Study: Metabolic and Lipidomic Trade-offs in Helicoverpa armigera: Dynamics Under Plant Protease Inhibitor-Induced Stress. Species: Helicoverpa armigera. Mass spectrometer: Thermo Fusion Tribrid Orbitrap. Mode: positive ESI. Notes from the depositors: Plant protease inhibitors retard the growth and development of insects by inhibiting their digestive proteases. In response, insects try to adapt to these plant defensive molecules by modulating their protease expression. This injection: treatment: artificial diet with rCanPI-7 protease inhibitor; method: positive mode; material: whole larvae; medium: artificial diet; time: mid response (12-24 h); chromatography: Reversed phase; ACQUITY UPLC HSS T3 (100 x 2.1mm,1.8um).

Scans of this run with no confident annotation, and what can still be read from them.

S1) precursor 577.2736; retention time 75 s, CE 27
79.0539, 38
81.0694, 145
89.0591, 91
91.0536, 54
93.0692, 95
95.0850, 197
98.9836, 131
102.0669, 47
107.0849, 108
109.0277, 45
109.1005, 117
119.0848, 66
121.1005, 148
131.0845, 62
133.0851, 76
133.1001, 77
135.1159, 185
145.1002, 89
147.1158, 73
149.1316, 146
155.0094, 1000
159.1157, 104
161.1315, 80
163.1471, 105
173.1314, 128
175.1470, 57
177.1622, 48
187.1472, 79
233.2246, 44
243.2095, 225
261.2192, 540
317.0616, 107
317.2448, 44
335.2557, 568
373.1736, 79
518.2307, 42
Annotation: Best ion formula, uncertain: C27H46O11P+. (p = 0.78).
Annotated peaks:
81.0694 C6H9+
89.0591 C4H9O2+
91.0536 C7H7+
93.0692 C7H9+
95.0850 C7H11+
98.9836 H4O4P+
107.0849 C8H11+
109.0277 C6H5O2+
109.1005 C8H13+
119.0848 C9H11+
121.1005 C9H13+
131.0845 C10H11+
133.0851 C6H13O3+
133.1001 C10H13+
135.1159 C10H15+
145.1002 C11H13+
147.1158 C11H15+
149.1316 C11H17+
155.0094 C3H8O5P+
159.1157 C12H15+
161.1315 C12H17+
163.1471 C12H19+
173.1314 C13H17+
175.1470 C13H19+
177.1622 C13H21+
187.1472 C14H19+
233.2246 C17H29+
243.2095 C18H27+
261.2192 C18H29O+
317.2448 C21H33O2+
335.2557 C21H35O3+
373.1736 C18H30O6P+

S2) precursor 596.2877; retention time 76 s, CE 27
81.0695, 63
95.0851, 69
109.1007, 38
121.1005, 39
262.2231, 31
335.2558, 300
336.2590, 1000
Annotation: Tentatively the lipid LPI 18:3 (C27H47O12P, [M+H]+). What was isolated is the M+1 isotope of that ion. (p = 0.60)

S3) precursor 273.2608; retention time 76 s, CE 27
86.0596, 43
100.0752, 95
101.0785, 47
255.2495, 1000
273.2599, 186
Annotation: Ion formula C16H34NO2+; adduct and structure open. What was isolated is the M+1 isotope of that ion.

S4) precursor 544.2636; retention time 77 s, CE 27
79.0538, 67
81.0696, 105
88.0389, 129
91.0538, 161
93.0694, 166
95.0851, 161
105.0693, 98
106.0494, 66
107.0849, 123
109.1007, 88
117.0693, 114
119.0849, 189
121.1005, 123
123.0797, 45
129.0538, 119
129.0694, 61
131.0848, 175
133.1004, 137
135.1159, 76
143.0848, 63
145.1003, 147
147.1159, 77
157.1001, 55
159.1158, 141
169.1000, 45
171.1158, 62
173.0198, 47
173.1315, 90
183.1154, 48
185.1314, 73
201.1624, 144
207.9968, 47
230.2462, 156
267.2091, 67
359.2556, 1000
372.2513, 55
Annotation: Best ion formula, uncertain: C24H44NNaO9P+. This ion alone may not settle the call. (p = 0.57).
Annotated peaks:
79.0538 C6H7+
81.0696 C6H9+
88.0389 C3H6NO2+
91.0538 C7H7+
93.0694 C7H9+
95.0851 C7H11+
105.0693 C8H9+
106.0494 C3H8NO3+
107.0849 C8H11+
109.1007 C8H13+
117.0693 C9H9+
119.0849 C9H11+
121.1005 C9H13+
123.0797 C8H11O+
129.0538 C6H9O3+
129.0694 C10H9+
131.0848 C10H11+
133.1004 C10H13+
135.1159 C10H15+
143.0848 C11H11+
145.1003 C11H13+
147.1159 C11H15+
157.1001 C12H13+
159.1158 C12H15+
169.1000 C13H13+
171.1158 C13H15+
173.1315 C13H17+
185.1314 C14H17+
207.9968 C3H8NNaO6P+
230.2462 C14H32NO+

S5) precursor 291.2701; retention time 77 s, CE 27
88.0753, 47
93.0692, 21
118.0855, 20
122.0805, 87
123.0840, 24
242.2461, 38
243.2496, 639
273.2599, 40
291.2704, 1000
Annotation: Best ion formula, uncertain: C16H36NO3+. What was isolated is the M+1 isotope of that ion.

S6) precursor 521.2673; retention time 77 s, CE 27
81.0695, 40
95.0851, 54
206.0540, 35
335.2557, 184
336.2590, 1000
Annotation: Best ion formula, uncertain: C24H43NO9P+. What was isolated is the M+1 isotope of that ion. (p = 0.82)

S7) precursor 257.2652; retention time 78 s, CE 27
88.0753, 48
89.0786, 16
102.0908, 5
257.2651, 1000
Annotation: C16H34NO+; most likely C16H33NO as [M+H]+. No structure assigned. What was isolated is the M+1 isotope of that ion. (p = 0.87)

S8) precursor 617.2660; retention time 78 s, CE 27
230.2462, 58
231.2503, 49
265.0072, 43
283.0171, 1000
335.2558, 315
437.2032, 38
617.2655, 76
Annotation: Tentatively the lipid LPI 18:3 (C27H47O12P, [M+Na]+). This ion alone may not settle the call. (p = 0.58)

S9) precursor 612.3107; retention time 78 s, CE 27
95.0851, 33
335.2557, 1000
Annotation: Best ion formula, uncertain: C27H51NO12P+. This ion alone may not settle the call. (p = 0.64).
Annotated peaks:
335.2557 C21H35O3+

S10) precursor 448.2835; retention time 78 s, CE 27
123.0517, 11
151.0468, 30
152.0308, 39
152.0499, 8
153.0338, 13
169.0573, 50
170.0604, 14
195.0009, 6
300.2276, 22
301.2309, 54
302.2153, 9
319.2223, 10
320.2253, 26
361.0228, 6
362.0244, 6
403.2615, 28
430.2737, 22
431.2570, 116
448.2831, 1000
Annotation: Best ion formula, uncertain: C22H43NO6P+. This ion alone may not settle the call. (p = 0.81).
Annotated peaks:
319.2223 C20H31O3+
403.2615 C21H40O5P+
430.2737 C22H41NO5P+
431.2570 C22H40O6P+
448.2831 C22H43NO6P+ precursor

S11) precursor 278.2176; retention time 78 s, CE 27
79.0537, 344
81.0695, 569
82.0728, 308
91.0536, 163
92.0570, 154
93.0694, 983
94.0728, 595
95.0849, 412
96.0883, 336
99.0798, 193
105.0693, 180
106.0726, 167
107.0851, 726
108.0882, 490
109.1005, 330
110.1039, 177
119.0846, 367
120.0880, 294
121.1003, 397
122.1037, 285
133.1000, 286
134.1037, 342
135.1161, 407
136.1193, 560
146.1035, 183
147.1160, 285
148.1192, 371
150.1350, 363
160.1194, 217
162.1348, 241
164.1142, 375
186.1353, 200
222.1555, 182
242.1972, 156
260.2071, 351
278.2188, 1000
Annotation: Ion formula C18H29O2+; adduct and structure open. What was isolated is the M+1 isotope of that ion.

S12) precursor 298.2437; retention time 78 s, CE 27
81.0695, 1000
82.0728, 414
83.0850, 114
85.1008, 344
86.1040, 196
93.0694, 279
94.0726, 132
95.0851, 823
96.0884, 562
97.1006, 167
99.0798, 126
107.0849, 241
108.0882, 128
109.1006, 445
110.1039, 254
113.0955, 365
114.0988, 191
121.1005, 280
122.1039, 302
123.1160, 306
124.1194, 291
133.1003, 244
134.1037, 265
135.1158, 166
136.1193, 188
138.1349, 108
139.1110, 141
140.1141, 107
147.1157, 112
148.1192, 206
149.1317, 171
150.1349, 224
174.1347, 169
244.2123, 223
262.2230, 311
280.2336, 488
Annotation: Best ion formula, uncertain: C18H33O3+. What was isolated is the M+1 isotope of that ion. (p = 0.81)

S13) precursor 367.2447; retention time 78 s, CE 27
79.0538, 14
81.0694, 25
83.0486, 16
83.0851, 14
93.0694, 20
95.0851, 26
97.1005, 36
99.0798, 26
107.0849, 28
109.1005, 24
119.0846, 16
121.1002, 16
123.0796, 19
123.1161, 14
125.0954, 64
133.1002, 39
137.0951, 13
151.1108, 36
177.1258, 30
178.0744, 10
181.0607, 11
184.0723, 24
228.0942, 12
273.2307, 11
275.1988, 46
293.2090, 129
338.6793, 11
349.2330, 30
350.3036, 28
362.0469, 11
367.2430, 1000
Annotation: Best ion formula, uncertain: C21H35O5+. This scan alone may not settle the call. (p = 0.82).
Annotated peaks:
79.0538 C6H7+
81.0694 C6H9+
83.0486 C5H7O+
83.0851 C6H11+
93.0694 C7H9+
95.0851 C7H11+
97.1005 C7H13+
99.0798 C6H11O+
107.0849 C8H11+
109.1005 C8H13+
119.0846 C9H11+
121.1002 C9H13+
123.0796 C8H11O+
123.1161 C9H15+
125.0954 C8H13O+
133.1002 C10H13+
137.0951 C9H13O+
151.1108 C10H15O+
177.1258 C12H17O+
275.1988 C18H27O2+
293.2090 C18H29O3+
349.2330 C21H33O4+
367.2430 C21H35O5+ precursor

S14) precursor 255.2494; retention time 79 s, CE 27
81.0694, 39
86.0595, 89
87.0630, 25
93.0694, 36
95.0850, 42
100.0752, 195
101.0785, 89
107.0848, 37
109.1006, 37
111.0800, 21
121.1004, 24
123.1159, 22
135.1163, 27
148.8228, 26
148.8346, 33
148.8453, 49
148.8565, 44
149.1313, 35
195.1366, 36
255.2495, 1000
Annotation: Best ion formula, uncertain: C16H32NO+. What was isolated is the M+1 isotope of that ion. (p = 0.70)

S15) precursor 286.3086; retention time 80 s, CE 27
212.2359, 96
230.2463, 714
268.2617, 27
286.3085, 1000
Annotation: Best ion formula, uncertain: C18H40NO+. (p = 0.79).
Annotated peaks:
212.2359 C14H30N+
230.2463 C14H32NO+
286.3085 C18H40NO+ precursor

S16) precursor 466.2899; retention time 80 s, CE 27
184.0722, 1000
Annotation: C22H45NO7P+; most likely C22H44NO7P as [M+H]+. No structure assigned. Class: Glycerophospholipids. (p = 0.88).
Annotated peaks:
184.0722 C5H15NO4P+
